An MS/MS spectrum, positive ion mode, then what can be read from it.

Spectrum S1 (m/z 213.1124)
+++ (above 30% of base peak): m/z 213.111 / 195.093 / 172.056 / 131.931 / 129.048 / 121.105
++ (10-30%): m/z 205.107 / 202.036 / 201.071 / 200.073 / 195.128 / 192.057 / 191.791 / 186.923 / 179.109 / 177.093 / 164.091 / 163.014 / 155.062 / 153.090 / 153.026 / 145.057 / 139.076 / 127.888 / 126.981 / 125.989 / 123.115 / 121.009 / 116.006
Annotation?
Best ion formula, uncertain: C11H17O4+. This spectrum alone may not be enough to confirm it. It comes off at 3.0 min.

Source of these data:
MS platform: maXis
Study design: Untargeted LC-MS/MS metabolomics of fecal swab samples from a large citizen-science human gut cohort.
Sample metadata: run type: blank
Title: AmericanGut3K dataset
Tags: Fecal
